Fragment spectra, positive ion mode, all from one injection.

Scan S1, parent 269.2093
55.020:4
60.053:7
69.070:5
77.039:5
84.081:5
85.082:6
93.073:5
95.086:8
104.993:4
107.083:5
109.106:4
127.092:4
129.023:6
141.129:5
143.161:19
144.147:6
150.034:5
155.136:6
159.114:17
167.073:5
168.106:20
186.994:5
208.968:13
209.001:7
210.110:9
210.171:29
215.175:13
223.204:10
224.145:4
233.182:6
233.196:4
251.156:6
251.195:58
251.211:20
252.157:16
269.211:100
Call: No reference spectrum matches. Formula: undetermined. Neutral losses: CH2O2 to 223.204. Fragments with one fitting formula: 69.070 C5H9+. Elutes at 0.2 min.

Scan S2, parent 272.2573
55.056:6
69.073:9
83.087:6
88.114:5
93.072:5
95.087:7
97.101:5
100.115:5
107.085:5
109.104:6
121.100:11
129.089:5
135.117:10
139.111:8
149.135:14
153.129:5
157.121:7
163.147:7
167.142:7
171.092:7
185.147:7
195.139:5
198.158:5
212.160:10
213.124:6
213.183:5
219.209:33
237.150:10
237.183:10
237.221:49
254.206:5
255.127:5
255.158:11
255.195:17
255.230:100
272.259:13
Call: Ion formula probably C16H34NO2+. Another ion of the same compound would help confirm this. Elutes at 0.2 min.
Assigned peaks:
- 95.087 C7H11+
- 97.101 C7H13+
- 107.085 C8H11+
- 121.100 C9H13+
- 135.117 C10H15+
- 139.111 C9H15O+
- 219.209 C16H27+ (2 H2O + NH3 lost)
- 237.221 C16H29O+ (H2O + NH3 lost)
- 255.230 C16H31O2+ (NH3 lost)
- 272.259 C16H34NO2+ (precursor)

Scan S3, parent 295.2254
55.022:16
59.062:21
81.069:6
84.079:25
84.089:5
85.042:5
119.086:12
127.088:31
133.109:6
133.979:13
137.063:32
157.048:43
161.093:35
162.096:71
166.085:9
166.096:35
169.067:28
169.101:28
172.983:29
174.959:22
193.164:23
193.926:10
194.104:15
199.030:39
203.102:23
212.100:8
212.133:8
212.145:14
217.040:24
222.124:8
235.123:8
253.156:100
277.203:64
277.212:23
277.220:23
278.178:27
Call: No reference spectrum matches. Formula: undetermined. Fragments with one fitting formula: 119.086 C9H11+. Elutes at 0.2 min.

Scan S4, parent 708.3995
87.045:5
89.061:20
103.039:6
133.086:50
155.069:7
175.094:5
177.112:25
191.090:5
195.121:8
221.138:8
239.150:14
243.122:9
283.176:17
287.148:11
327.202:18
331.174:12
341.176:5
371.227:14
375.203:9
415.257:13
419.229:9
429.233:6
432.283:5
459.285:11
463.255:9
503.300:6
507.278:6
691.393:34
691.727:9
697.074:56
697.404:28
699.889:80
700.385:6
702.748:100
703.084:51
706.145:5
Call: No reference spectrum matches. Formula: undetermined. Fragments with one fitting formula: 103.039 C4H7O3+, 89.061 C4H9O2+, 87.045 C4H7O2+. Elutes at 0.3 min.

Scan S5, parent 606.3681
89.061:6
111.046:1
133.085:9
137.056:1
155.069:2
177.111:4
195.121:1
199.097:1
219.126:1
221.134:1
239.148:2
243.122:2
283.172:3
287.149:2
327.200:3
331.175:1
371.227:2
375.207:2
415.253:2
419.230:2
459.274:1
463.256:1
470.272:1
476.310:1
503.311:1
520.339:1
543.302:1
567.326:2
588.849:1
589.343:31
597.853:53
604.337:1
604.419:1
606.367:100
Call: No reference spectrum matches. Formula: undetermined. Neutral losses: NH3 to 589.343. Fragments with one fitting formula: 89.061 C4H9O2+. Elutes at 0.3 min.

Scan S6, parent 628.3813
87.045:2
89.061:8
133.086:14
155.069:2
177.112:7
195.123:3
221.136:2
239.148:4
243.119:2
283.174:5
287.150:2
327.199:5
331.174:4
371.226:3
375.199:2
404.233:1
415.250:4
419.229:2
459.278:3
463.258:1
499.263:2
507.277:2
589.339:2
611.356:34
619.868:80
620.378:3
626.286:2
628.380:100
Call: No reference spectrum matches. Formula: undetermined. Neutral losses: NH3 to 611.356. Fragments with one fitting formula: 89.061 C4H9O2+. Elutes at 0.3 min.

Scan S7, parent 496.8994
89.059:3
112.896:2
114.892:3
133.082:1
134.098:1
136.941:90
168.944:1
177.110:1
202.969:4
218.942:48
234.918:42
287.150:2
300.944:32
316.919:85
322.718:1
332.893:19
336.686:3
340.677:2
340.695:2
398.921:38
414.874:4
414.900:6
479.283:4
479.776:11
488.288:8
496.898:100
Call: Reads as inorganic or metal-containing ion. Elutes at 0.4 min.

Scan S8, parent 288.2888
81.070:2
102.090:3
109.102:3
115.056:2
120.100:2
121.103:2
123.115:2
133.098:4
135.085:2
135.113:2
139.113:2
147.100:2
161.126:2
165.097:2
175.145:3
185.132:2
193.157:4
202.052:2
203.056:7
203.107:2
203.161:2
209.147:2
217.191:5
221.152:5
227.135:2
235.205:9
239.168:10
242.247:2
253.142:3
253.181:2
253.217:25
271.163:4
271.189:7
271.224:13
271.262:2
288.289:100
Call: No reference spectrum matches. Formula: undetermined. Fragments with one fitting formula: 81.070 C6H9+. Elutes at 0.5 min.

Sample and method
Run type: pooled QC
Method: positive ion mode
Study: Metabolomics Workbench ST000675 - GNPS - Effects of rosiglitazone treatment on lipid composition
Keywords: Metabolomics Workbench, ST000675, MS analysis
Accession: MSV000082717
